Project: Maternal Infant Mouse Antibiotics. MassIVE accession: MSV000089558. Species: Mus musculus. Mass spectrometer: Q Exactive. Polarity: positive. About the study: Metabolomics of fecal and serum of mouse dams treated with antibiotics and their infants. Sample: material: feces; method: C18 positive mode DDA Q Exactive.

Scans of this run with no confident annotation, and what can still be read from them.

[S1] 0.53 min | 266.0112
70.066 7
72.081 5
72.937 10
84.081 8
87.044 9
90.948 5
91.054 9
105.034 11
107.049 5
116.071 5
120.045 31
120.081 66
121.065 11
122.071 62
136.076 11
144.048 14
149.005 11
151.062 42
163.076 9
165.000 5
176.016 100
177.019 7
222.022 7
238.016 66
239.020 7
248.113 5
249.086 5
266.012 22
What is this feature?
Probably not a sample metabolite as such: iron adduct ion, FeC10H12NO4+. This scan alone may not settle the call.

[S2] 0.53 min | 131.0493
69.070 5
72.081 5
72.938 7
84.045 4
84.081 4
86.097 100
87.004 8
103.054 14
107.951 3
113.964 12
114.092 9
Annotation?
Neutral losses: CO to 103.054. Small ions: 103.054 C8H7+. No confident formula. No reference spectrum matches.

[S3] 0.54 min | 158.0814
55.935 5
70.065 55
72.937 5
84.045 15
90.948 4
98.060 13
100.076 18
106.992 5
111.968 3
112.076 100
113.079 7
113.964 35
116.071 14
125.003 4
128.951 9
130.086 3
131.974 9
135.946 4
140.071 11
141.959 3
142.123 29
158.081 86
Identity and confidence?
[M+H]+ of C7H11NO3, probably N-acetylproline, CC(=O)N1CCCC1C(=O)O.
Possible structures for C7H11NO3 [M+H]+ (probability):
  0.71 N-acetylproline, CC(=O)N1CCCC1C(=O)O
  0.29 none of these
Annotated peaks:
  70.065: C4H8N+ pyrrolinium (proline/pyrrolidine immonium)
  84.045: C4H6NO+
  98.060: C5H8NO+
  100.076: C5H10NO+
  112.076: C6H10NO+
  116.071: C5H10NO2+
  140.071: C7H10NO2+
  158.081: precursor

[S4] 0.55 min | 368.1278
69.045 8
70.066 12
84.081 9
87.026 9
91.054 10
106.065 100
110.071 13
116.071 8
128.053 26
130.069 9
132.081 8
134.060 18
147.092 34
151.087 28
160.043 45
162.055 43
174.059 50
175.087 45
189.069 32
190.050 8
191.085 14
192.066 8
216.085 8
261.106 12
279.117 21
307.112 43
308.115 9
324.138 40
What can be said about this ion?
[M+H]+ of C16H21N3O5S; a weak lead is CC1(C)SC(C(NC(=O)C(N)c2ccccc2)C(=O)O)NC1C(=O)O or something close to it.
Possible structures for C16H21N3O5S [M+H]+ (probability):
  0.58 CC1(C)SC(C(NC(=O)C(N)c2ccccc2)C(=O)O)NC1C(=O)O
  0.42 none of these
Annotated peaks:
  69.045: C3H5N2+
  70.066: C4H8N+
  84.081: C5H10N+
  87.026: C4H7S+
  91.054: C7H7+
  106.065: C7H8N+
  110.071: C5H8N3+
  116.071: C5H10NO2+
  128.053: C6H10NS+
  130.069: C6H12NS+
  132.081: C9H10N+
  134.060: C8H8NO+
  147.092: C9H11N2+
  151.087: C8H11N2O+
  160.043: C6H10NO2S+
  162.055: C9H8NO2+
  174.059: C7H12NO2S+
  175.087: C10H11N2O+
  190.050: C10H8NO3+
  192.066: C10H10NO3+
  216.085: C13H14NS+
  261.106: C14H17N2OS+
  279.117: C14H19N2O2S+
  307.112: C15H19N2O3S+
  324.138: C15H22N3O3S+

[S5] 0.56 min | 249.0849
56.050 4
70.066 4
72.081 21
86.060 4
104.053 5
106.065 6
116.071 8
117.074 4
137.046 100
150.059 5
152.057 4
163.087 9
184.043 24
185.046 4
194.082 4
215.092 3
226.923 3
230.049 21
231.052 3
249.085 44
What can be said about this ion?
Ion formula C10H14N2NaO4+; adduct and structure open. Another ion of the same compound would help confirm this.

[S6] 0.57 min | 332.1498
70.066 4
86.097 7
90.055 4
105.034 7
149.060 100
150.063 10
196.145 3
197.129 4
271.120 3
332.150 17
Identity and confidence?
Likely Diethylene glycol dibenzoate, O=C(OCCOCCOC(=O)c1ccccc1)c1ccccc1 or a close isomer (C18H18O5, [M+NH4]+). Likely class: Benzene and substituted derivatives.
Possible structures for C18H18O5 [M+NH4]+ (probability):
  0.47 Diethylene glycol dibenzoate, O=C(OCCOCCOC(=O)c1ccccc1)c1ccccc1
  0.53 none of these
Annotated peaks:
  105.034: C7H5O+
  149.060: C9H9O2+
  332.150: precursor

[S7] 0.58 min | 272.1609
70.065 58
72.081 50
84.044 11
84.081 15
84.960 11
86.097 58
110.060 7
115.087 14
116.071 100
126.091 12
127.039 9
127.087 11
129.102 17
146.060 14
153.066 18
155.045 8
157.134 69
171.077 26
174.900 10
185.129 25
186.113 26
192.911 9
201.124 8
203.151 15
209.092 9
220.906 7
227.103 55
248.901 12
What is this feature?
Likely formula C12H21N3O4 ([M+H]+, ion C12H22N3O4+).
Annotated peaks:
  70.065: C4H8N+
  72.081: C4H10N+
  84.044: C4H6NO+
  84.081: C5H10N+
  86.097: C5H12N+
  110.060: C6H8NO+
  115.087: C5H11N2O+
  116.071: C5H10NO2+
  126.091: C7H12NO+
  127.039: C6H7O3+
  127.087: C6H11N2O+
  129.102: C6H13N2O+
  146.060: C9H8NO+
  153.066: C7H9N2O2+
  155.045: C6H7N2O3+
  157.134: C8H17N2O+
  171.077: C7H11N2O3+
  185.129: C9H17N2O2+
  186.113: C9H16NO3+
  201.124: C9H17N2O3+
  209.092: C10H13N2O3+
  227.103: C10H15N2O4+

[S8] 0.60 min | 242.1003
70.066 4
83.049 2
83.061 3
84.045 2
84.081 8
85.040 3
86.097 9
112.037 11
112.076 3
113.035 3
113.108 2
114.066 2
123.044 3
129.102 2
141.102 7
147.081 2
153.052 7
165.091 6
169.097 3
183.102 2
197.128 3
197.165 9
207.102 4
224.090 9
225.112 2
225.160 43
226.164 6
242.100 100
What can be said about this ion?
Ion formula C9H17NNaO5+; adduct and structure open.
